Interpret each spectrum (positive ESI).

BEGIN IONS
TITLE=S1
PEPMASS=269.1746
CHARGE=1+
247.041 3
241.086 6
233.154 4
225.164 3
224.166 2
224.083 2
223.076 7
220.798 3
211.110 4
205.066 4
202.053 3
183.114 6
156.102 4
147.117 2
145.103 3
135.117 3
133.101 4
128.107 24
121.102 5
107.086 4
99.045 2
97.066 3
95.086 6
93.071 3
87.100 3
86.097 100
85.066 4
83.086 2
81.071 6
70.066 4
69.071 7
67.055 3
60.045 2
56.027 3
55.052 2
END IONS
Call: By mass alone: 95.086 C7H11+, 86.097 C5H12N+, 81.071 C6H9+, 69.071 C5H9+. Commonly read as 86.097 (leucine or isoleucine immonium), though other structures fit. Elutes at 11.0 min.

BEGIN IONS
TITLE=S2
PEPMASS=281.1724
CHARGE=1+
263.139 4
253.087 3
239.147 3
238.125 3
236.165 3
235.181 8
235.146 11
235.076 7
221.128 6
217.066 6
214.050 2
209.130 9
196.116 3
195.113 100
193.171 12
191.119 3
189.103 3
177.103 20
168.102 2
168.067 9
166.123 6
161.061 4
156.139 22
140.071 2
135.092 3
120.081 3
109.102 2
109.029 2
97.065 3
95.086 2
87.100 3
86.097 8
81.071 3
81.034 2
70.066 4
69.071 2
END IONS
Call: Ion formula probably C14H26NaO4+. The call may need more than this one scan. Elutes at 11.0 min.

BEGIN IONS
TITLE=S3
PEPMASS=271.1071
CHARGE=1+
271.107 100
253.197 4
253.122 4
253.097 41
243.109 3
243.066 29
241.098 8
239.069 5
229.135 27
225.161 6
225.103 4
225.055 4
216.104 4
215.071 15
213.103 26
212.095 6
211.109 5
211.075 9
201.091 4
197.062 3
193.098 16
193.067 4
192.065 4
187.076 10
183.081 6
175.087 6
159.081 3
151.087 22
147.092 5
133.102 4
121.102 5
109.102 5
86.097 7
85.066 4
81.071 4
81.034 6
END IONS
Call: Reads as calcium adduct ion (CaC9H19N4O3+). (p = 0.57). Elutes at 11.0 min.

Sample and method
Source given for the study: cereal vinegar sediment (food)
Instrument: Q Exactive HF-X
Sample: method: positive mode, HSS T3, Q Exactive HF-X; material: cereal vinegar sediment; extract: 80% methanol
Data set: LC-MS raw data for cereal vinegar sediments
